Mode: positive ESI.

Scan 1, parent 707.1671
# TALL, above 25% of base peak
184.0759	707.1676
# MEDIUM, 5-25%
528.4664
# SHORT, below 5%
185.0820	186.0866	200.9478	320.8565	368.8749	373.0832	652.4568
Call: Reads as siloxane background ion. This scan alone may not settle the call. (p = 0.93). tR 512 s.

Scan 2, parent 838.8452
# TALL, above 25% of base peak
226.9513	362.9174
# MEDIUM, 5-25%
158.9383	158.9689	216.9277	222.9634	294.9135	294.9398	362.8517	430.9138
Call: Reads as salt cluster ion (C12H8O20F6Na11+). (p = 0.89). tR 655 s.

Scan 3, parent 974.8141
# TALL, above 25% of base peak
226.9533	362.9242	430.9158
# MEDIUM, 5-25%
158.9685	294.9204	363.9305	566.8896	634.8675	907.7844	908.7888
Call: Reads as salt cluster ion (C14H14O28Na15+). (p = 0.65). tR 709 s.

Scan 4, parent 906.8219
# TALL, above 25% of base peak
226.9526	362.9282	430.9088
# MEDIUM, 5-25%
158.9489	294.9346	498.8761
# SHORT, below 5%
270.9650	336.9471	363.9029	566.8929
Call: Reads as salt cluster ion (C13H13O26Na14+). (p = 0.90). tR 714 s.

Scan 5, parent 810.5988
# TALL, above 25% of base peak
146.9852 [C4H4O4P+]	184.0767 [C12H10NO+]	627.5255	751.5233 [C43H76O8P+ (loss of C3H9N)]	810.5963 [precursor]
# MEDIUM, 5-25%
200.9580	226.9496	605.5438	628.5419	752.5364
Call: C46H85NO8P+; most likely C46H84NO8P as [M+H]+. No structure assigned. Likely class: Glycerophospholipids. (p = 0.84). tR 550 s.

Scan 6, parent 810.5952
# TALL, above 25% of base peak
146.9867	184.0763 [C12H10NO+]
# MEDIUM, 5-25%
146.9635	164.9932 [C4H6O5P+]	185.0777	605.5592	627.5273	628.5415	751.5426	810.6002 [precursor]
Call: Likely the lipid PC 38:4 (C46H84NO8P, [M+H]+). This scan alone may not settle the call. (p = 0.85). tR 552 s.

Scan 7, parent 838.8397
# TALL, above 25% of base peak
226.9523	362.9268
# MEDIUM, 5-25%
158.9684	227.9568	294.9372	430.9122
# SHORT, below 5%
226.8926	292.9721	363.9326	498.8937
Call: Reads as salt cluster ion (C12H8O20F6Na11+). (p = 0.89). tR 722 s.

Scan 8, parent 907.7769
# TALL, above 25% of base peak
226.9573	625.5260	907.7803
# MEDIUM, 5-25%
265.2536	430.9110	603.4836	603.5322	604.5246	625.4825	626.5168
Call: Tentative composition C59H103O6+. tR 553 s.

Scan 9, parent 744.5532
# TALL, above 25% of base peak
184.0769 [C12H10NO+]	200.9563
# MEDIUM, 5-25%
185.0815	336.9212	601.5203 [C39H69O4+]	602.5446	603.4724 [C34H68O6P+]	603.5357 [C39H71O4+]	604.5322 [C38H70NO4+]	605.5186 [C38H69O5+]
Call: Tentative composition C41H79NO8P+. (p = 0.88). tR 512 s.

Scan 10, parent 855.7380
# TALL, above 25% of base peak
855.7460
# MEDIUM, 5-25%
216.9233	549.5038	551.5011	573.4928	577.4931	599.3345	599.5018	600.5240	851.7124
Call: Tentative composition C55H99O6+. This scan alone may not settle the call. tR 550 s.

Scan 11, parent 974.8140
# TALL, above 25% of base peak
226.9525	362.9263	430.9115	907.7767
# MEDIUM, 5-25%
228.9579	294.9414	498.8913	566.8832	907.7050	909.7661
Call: Tentative composition C63H108NO6+. This scan alone may not settle the call. Much of the strong signal is not assigned to this ion. tR 717 s.

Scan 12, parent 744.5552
# TALL, above 25% of base peak
184.0759 [C12H10NO+]
# MEDIUM, 5-25%
123.1231	124.9989 [C2H6O4P+]	200.9562	267.2724	601.5132	602.5196	603.4717 [C34H68O6P+]	603.5201	604.5145
Call: C41H79NO8P+; most likely C41H78NO8P as [M+H]+. No structure assigned. (p = 0.90). tR 510 s.

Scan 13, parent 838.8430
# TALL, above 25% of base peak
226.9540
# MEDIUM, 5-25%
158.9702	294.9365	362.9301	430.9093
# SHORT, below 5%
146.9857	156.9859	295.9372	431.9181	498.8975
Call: Reads as salt cluster ion (C12H8O20F6Na11+). (p = 0.89). tR 720 s.

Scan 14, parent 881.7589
# TALL, above 25% of base peak
881.7576 [precursor]
# MEDIUM, 5-25%
577.5132 [C37H69O4+]	578.5236	599.5004 [C39H67O4+]	600.5002	603.5324 [C39H71O4+]	625.5157 [C41H69O4+]
# SHORT, below 5%
146.9882	239.2316	810.5981
Call: C57H101O6+; most likely C57H100O6 as [M+H]+. No structure assigned. Likely class: Glycerolipids. (p = 0.76). tR 551 s.

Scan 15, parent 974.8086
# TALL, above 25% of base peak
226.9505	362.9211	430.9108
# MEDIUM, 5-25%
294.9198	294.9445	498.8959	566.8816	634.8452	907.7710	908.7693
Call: Reads as salt cluster ion (C14H14O28Na15+). (p = 0.65). tR 715 s.

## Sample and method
Source given for the study: animalia
MS platform: maXis
Preparation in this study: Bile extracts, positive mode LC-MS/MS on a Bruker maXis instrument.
Sample: method: positive mode LC-MS/MS, maXis; material: bile
Project: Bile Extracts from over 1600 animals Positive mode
Tags: Bile Acids, Animals, Bile Salts
Repository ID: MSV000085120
